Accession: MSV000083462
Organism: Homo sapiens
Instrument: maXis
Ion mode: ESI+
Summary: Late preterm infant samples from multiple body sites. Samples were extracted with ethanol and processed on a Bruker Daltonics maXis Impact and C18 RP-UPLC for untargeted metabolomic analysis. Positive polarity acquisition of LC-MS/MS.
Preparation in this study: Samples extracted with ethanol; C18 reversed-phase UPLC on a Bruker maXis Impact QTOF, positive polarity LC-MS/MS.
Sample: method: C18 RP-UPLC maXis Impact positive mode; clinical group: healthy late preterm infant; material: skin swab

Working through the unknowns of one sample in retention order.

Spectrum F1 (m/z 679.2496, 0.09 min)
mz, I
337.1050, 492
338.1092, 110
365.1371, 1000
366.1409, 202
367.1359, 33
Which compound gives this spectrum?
Formula candidates: C29H43O18+ (100% of fragment height).

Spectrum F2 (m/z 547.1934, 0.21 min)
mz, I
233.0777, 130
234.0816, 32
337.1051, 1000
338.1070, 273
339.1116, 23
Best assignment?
Formula candidates: C26H31N2O11+ (100% of fragment height).

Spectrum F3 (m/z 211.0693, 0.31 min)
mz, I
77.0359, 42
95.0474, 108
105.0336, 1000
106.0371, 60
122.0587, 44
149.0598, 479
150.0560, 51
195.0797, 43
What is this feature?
Formula candidates: C9H11N2O4+ (93% of fragment height).

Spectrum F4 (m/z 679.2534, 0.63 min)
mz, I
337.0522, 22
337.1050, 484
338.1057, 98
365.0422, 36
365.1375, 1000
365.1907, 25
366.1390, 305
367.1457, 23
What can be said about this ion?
Formula candidates: C40H39O10+ (100% of fragment height).

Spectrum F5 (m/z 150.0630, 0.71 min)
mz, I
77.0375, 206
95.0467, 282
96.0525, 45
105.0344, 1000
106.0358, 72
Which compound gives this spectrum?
Composition C9H9O2+; not identified further. The selected precursor is its M+1 isotope peak.

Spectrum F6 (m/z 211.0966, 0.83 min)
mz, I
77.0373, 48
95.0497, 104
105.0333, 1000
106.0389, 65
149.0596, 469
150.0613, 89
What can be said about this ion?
Likely 2-(2-Hydroxyethoxy)ethyl benzoate, O=C(OCCOCCO)c1ccccc1 (C11H14O4, [M+H]+).
Annotated peaks: 149.0596: C9H9O2+ (*CCOC(=O)c1ccccc1) | 105.0333: C7H5O+ benzoyl | 95.0497: C6H7O+ | 77.0373: C6H5+ phenyl
Possible structures for C11H14O4 [M+H]+ (probability): 2-(2-Hydroxyethoxy)ethyl benzoate, O=C(OCCOCCO)c1ccccc1 75% | something else 25%

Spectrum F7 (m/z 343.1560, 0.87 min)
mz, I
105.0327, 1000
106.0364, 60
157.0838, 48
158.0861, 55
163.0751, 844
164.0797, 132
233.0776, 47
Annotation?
Tentatively Di(propylene glycol) dibenzoate, CC(COCC(C)OC(=O)c1ccccc1)OC(=O)c1ccccc1 (C20H22O5, [M+H]+).
Annotated peaks: 163.0751: C10H11O2+ | 105.0327: C7H5O+
Possible structures for C20H22O5 [M+H]+ (probability): Di(propylene glycol) dibenzoate, CC(COCC(C)OC(=O)c1ccccc1)OC(=O)c1ccccc1 60% | 2-(2-benzoyloxypropoxy)propyl benzoate, CC(COC(=O)c1ccccc1)OCC(C)OC(=O)c1ccccc1 11% | 3-(3-benzoyloxypropoxy)propyl benzoate, O=C(OCCCOCCCOC(=O)c1ccccc1)c1ccccc1 10% | 2-(1-benzoyloxypropan-2-yloxy)propyl benzoate, CC(COC(=O)c1ccccc1)OC(C)COC(=O)c1ccccc1 9% | something else 10%

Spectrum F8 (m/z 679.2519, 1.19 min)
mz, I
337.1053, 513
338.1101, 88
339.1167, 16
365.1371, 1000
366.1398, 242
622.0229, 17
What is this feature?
Formula candidates: C40H39O10+ (95% of fragment height).
